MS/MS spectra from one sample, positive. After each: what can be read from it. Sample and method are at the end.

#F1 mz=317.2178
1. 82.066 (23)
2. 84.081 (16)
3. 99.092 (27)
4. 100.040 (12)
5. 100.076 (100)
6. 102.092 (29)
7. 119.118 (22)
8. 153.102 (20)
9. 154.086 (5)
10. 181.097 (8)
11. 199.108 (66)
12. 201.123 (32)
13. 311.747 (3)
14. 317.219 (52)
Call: Likely formula C14H28N4O4 ([M+H]+, ion C14H29N4O4+). tR 1.7 min.
Structure candidates for C14H28N4O4 [M+H]+, most likely first: NCCCCCN(O)C(=O)CCC(=O)NCCCCC=NO (in silico) 0.22; other 0.78
Fragment ions: 82.066 = C5H8N+; 84.081 = C5H10N+; 99.092 = C5H11N2+; 100.040 = C4H6NO2+; 100.076 = C5H10NO+; 102.092 = C5H12NO+; 119.118 = C5H15N2O+; 153.102 = C8H13N2O+; 154.086 = C8H12NO2+; 199.108 = C9H15N2O3+; 201.123 = C9H17N2O3+; 317.219 = precursor

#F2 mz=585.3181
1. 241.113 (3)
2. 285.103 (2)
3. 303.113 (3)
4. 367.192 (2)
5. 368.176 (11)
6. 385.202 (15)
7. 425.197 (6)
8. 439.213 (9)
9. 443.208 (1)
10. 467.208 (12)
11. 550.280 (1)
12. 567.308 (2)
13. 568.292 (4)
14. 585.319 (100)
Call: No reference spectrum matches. No confident formula. Neutral losses: NH3 to 568.292, H2O to 567.308, H2O + NH3 to 550.280. tR 1.7 min.

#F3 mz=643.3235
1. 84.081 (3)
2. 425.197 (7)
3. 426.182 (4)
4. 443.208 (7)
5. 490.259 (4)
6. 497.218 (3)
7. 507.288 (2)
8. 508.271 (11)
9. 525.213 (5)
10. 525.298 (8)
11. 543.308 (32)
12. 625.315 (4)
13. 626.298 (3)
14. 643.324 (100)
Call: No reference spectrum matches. No confident formula. Neutral losses: H2O to 625.315. Small ions: 84.081 C5H10N+. tR 2.0 min.

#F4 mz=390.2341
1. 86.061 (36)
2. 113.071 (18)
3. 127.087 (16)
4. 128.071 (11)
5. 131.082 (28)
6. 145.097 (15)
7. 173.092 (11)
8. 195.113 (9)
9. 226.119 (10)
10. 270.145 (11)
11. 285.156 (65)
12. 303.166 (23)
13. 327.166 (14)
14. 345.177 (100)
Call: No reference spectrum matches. Ranked ion formulas (unconfirmed): C16H32N5O6+, score 0.32. Neutral losses: C2H7N to 345.177. Small ions: 173.092 C7H13N2O3+, 145.097 C6H13N2O2+, 131.082 C5H11N2O2+, 128.071 C6H10NO2+, 127.087 C6H11N2O+, 113.071 C5H9N2O+, 86.061 C4H8NO+. tR 2.1 min.

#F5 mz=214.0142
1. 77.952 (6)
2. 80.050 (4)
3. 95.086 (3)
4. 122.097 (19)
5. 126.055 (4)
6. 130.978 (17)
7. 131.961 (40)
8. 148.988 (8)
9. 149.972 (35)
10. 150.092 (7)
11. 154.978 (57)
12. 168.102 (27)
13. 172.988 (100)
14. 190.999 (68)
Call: Likely inorganic or metal-containing ion. tR 2.2 min.

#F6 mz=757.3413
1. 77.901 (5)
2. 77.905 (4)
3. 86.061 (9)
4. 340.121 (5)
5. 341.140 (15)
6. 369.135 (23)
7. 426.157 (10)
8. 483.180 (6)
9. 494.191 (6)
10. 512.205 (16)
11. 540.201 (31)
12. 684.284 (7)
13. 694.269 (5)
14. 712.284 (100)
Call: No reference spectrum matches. No confident formula. Neutral losses: C2H7N to 712.284. Small ions: 86.061 C4H8NO+. tR 3.7 min.

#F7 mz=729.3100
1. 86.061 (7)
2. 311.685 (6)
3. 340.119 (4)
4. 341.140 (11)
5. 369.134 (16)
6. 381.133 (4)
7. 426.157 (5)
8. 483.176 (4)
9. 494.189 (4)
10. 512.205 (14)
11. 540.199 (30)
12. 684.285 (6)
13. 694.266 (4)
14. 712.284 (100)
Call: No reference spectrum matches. Ranked ion formulas (unconfirmed): C37H46N4NaO10+, score 0.28; C37H44F3N4O8+, score 0.11. Neutral losses: NH3 to 712.284. Small ions: 86.061 C4H8NO+. tR 3.8 min.

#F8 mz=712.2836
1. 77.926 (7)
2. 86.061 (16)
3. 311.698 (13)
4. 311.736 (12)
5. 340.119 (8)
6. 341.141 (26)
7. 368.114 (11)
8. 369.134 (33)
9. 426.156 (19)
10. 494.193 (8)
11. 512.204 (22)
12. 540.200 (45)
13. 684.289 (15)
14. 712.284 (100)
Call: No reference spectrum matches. No confident formula. Neutral losses: CO to 684.289. Small ions: 86.061 C4H8NO+. tR 3.8 min.

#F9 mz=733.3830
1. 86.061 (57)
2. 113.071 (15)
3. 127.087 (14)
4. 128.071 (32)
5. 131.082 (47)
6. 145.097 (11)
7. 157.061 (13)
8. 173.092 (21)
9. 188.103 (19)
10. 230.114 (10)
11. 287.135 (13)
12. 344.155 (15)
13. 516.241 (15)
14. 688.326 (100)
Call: Likely formula C29H52N10O12 ([M+H]+, ion C29H53N10O12+). tR 4.1 min.
Fragment ions: 86.061 = C4H8NO+; 113.071 = C5H9N2O+; 127.087 = C6H11N2O+; 128.071 = C6H10NO2+; 131.082 = C5H11N2O2+; 145.097 = C6H13N2O2+; 157.061 = C6H9N2O3+; 173.092 = C7H13N2O3+; 188.103 = C7H14N3O3+; 230.114 = C9H16N3O4+; 287.135 = C11H19N4O5+; 344.155 = C12H26NO10+; 516.241 = C20H34N7O9+; 688.326 = C27H46N9O12+

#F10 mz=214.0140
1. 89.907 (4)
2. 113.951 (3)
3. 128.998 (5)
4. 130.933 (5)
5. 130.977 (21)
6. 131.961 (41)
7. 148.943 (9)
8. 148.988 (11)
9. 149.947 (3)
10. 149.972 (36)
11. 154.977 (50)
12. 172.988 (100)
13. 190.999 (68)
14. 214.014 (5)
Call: Likely inorganic or metal-containing ion. tR 15.1 min.

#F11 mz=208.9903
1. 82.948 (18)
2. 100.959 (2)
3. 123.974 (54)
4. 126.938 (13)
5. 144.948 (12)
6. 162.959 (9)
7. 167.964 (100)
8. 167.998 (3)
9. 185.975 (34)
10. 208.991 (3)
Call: Likely inorganic or metal-containing ion. tR 15.1 min.

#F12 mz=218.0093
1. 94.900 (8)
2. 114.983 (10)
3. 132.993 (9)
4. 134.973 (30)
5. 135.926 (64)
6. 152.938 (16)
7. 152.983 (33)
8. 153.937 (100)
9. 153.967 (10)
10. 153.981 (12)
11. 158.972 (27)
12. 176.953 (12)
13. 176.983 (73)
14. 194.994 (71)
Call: Likely inorganic or metal-containing ion. tR 15.1 min.

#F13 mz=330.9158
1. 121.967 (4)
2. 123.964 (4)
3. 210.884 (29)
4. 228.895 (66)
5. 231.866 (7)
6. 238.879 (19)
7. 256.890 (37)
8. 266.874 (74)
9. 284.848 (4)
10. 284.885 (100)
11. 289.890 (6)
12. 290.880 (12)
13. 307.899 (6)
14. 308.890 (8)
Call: Likely inorganic or metal-containing ion. tR 15.1 min.

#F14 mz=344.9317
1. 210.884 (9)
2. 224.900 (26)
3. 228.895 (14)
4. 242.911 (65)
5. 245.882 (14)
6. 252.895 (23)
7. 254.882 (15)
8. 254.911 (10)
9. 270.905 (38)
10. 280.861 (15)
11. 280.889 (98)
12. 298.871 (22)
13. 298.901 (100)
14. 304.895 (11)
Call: Likely inorganic or metal-containing ion. tR 15.1 min.

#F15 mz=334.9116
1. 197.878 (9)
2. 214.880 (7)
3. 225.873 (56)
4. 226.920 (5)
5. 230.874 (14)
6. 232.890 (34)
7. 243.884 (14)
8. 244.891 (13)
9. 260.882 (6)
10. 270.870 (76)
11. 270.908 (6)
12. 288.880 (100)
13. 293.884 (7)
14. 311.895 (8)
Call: Likely inorganic or metal-containing ion. tR 15.2 min.

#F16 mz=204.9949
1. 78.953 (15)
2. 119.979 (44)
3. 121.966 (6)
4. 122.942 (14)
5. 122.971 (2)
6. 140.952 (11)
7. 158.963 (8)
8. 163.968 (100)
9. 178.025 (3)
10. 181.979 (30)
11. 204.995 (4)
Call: Likely inorganic or metal-containing ion. tR 15.2 min.

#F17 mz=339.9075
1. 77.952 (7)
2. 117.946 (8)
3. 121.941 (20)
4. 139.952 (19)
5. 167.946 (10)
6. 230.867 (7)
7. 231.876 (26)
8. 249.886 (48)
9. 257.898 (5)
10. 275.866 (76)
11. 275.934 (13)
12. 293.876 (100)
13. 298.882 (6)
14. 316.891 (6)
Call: Likely inorganic or metal-containing ion. tR 15.2 min.

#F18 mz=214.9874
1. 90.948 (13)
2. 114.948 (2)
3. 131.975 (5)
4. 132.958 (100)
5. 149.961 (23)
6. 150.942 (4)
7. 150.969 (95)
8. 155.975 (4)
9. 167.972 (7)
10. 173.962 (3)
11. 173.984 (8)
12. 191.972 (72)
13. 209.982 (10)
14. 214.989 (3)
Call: Likely inorganic or metal-containing ion. tR 15.5 min.

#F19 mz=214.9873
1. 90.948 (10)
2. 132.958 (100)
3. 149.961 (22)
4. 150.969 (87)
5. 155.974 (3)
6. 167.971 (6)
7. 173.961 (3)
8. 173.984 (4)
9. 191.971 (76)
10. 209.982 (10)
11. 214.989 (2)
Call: Likely inorganic or metal-containing ion. tR 16.0 min.

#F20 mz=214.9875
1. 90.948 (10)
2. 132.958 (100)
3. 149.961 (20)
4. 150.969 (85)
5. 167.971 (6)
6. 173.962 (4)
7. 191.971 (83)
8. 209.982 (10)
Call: Likely inorganic or metal-containing ion. tR 17.2 min.

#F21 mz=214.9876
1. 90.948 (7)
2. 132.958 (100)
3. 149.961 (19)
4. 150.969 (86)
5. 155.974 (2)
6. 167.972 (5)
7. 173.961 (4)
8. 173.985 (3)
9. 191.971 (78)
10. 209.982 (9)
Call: Likely inorganic or metal-containing ion. tR 17.7 min.

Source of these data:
MS platform: Q Exactive
Study design: A standard mixture of siderophores was infused with a mixture of metals (Zn, Fe, Cu, Co, Ni, Mn) to study metal binding. Runs compare metal addition at 50 and 100 concentration versus no added metal, at acidic and basic pH.
Run details: run type: standard; setting: pH 8; treatment: mixed metals added (Zn, Fe, Cu, Co, Ni, Mn); material: siderophore standard mixture; dose: 100
Data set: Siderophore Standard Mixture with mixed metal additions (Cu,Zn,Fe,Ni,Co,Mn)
Tags: metal addition, siderophore, ionophore, copper, iron, zinc
